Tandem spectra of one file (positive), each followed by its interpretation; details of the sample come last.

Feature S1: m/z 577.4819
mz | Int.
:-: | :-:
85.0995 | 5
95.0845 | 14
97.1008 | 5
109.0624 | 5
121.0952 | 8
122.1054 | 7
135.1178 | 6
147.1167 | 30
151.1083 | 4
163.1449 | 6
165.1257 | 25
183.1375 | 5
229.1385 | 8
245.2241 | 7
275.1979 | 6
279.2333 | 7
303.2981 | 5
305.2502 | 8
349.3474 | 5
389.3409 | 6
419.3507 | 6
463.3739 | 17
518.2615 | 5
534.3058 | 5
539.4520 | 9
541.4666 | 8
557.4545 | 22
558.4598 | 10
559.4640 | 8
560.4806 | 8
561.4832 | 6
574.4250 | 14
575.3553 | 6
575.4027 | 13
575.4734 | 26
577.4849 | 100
Fragments with one fitting formula: 147.1167 C11H15+, 97.1008 C7H13+. No formula scored well. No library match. tR 10.6 min.

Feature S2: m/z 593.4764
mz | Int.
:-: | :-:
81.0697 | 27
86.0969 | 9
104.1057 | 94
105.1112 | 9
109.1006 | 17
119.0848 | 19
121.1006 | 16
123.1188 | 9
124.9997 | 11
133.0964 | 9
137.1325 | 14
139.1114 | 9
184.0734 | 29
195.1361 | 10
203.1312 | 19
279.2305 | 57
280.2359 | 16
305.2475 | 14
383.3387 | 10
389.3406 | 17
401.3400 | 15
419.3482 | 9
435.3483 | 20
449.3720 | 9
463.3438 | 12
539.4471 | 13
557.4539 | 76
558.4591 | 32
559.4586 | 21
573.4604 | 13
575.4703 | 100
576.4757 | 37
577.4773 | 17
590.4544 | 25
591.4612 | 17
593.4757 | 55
Best ion formula, uncertain: C36H65O6+. tR 10.6 min.

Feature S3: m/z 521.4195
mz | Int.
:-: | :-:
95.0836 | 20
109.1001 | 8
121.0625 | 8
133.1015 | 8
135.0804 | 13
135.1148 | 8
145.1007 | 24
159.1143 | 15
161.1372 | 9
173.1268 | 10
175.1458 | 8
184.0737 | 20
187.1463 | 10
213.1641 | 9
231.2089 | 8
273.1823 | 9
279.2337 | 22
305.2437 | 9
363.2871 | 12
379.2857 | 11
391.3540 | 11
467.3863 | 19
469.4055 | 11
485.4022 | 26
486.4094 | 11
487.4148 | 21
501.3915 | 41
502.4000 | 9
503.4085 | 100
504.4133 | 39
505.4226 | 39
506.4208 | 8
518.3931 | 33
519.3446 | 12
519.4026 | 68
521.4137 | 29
Best ion formula, uncertain: C32H57O5+. tR 10.7 min.

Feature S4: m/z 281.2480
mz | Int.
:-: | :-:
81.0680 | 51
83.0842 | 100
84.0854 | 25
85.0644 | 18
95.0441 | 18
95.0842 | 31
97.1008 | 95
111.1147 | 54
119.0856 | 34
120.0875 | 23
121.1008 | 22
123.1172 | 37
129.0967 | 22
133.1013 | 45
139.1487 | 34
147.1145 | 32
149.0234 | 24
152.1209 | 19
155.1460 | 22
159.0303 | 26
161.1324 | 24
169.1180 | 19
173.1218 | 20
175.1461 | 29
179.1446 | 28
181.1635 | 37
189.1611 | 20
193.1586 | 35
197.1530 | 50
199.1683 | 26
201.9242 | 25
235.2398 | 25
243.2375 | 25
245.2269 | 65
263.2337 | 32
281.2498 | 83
Losses from the precursor: 2 H2O to 245.2269. Fragments with one fitting formula: 123.1172 C9H15+, 121.1008 C9H13+, 97.1008 C7H13+, 85.0644 C5H9O+. No formula scored well. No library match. tR 10.7 min.

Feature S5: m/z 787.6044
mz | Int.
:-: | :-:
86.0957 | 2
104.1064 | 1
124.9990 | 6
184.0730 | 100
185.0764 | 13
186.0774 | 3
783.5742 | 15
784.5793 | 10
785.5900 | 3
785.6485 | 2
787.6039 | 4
The ion is C44H85NO8P+. The selected precursor is its M+1 isotope peak. (p = 0.97). tR 10.7 min.

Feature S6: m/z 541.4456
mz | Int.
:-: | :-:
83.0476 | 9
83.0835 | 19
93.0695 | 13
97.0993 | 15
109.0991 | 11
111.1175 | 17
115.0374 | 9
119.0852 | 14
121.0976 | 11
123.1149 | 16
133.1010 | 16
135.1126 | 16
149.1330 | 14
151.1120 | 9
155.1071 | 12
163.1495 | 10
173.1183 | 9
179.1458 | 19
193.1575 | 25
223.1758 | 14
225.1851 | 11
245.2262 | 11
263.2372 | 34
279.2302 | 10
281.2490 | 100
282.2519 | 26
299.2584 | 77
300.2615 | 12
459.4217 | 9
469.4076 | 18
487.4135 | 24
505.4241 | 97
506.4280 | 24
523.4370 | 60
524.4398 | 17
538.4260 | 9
Best ion formula, uncertain: C32H61O6+. A better scan would help confirm this. tR 10.8 min.

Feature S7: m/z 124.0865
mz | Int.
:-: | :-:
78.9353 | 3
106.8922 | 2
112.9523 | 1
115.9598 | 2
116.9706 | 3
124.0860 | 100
Best ion formula, uncertain: C6H10N3+. A better scan would help confirm this. tR 10.8 min.

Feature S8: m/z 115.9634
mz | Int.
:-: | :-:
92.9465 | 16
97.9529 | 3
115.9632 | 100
Likely inorganic or metal-containing ion. A better scan would help confirm this. (p = 0.78). tR 10.8 min.

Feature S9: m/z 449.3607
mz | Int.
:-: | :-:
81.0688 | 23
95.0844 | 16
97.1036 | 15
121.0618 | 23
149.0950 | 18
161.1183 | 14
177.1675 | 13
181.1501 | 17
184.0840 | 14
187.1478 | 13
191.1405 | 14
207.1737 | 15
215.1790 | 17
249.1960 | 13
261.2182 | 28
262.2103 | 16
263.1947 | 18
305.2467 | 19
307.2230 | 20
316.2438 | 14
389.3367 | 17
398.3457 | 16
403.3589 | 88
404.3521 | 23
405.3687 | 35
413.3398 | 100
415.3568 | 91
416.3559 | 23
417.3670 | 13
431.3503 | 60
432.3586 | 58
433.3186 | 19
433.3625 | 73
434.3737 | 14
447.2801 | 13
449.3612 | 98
The ion is C28H49O4+. A better scan would help confirm this. tR 10.8 min.

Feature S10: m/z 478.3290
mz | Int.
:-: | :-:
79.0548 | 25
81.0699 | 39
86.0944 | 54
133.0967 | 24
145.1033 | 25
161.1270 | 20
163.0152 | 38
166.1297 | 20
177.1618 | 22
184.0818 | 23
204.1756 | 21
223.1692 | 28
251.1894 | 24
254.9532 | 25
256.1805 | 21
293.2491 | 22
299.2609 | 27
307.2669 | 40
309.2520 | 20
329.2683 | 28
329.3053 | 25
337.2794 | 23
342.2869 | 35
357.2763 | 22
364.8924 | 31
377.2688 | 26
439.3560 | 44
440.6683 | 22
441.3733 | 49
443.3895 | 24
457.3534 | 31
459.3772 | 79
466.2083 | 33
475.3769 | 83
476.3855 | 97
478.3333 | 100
Fragments with one fitting formula: 133.0967 C5H13N2O2+, 81.0699 C6H9+. No formula scored well. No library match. tR 10.8 min.

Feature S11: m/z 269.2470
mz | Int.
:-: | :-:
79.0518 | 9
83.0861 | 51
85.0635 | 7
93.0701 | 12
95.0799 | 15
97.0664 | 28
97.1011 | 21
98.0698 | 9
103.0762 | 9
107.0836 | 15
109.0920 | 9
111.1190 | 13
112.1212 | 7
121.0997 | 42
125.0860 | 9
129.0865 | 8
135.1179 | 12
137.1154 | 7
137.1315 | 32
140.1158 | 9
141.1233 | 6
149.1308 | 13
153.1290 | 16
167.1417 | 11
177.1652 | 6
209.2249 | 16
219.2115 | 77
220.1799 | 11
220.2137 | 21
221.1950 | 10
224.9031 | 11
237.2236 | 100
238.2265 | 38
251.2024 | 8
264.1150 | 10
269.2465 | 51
The ion is C17H33O2+. tR 10.9 min.

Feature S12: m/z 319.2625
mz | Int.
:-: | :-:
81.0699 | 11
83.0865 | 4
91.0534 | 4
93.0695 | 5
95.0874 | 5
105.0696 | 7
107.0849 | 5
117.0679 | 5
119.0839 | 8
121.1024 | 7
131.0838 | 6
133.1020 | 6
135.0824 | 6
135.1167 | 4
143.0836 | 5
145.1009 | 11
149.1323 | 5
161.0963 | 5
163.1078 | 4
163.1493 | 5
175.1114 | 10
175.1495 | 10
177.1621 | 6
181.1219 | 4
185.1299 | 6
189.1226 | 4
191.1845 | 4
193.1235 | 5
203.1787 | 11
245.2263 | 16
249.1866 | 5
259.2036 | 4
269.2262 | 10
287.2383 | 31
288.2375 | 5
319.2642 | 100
The ion is C21H35O2+. tR 10.9 min.

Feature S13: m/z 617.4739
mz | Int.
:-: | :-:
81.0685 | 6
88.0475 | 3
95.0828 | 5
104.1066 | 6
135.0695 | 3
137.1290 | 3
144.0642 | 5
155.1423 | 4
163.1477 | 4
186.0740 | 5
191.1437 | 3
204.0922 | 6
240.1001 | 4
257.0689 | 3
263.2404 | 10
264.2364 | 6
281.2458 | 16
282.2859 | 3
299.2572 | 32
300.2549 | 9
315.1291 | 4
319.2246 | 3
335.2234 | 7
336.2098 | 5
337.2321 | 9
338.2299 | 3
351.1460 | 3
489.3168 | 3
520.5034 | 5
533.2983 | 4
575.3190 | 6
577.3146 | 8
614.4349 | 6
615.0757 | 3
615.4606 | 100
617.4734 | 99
Best ion formula, uncertain: C36H66NaO6+. tR 11.0 min.

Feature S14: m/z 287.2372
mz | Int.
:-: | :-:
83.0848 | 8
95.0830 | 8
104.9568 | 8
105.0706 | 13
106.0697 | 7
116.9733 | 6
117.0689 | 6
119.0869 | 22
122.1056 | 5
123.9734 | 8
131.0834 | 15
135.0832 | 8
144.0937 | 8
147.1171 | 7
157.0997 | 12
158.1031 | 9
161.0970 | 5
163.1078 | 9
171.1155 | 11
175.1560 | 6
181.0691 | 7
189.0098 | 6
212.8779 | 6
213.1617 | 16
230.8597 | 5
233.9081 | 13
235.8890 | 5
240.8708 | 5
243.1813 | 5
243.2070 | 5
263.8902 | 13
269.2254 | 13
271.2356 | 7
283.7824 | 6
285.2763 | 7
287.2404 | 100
Losses from the precursor: H2O to 269.2254. Fragments with one fitting formula: 147.1171 C11H15+, 83.0848 C6H11+. No formula scored well. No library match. tR 11.0 min.

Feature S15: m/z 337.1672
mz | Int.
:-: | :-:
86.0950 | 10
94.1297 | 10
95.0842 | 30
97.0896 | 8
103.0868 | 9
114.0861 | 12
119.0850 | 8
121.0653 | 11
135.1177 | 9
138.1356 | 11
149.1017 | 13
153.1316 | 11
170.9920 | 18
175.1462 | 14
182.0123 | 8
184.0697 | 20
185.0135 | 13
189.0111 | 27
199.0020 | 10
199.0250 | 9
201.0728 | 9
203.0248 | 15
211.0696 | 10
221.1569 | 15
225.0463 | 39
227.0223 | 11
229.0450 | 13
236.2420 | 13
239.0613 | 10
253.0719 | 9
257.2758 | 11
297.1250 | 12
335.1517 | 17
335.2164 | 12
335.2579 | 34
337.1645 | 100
Fragments with one fitting formula: 119.0850 C9H11+, 103.0868 C4H11N2O+. No formula scored well. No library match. tR 11.0 min.

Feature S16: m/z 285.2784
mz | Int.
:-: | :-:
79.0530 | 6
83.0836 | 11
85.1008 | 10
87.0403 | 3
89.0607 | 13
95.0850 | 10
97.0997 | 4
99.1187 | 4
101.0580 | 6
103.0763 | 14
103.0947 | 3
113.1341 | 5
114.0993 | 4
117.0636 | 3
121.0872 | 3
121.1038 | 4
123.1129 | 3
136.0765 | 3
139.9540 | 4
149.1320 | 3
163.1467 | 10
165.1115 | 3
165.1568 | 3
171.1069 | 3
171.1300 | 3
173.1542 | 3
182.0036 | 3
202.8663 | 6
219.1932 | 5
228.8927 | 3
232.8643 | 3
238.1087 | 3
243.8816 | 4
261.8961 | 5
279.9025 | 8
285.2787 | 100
The ion is C18H37O2+. tR 11.0 min.

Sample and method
Organism or sample type: Homo sapiens
Acquired on: maXis 4G
Preparation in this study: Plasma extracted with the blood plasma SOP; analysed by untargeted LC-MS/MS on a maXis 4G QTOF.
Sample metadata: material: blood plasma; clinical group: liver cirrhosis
Project: Nobel twin study blood plasma
Keywords: blood, serum, twins, NAFLD, Cirrhosis
MassIVE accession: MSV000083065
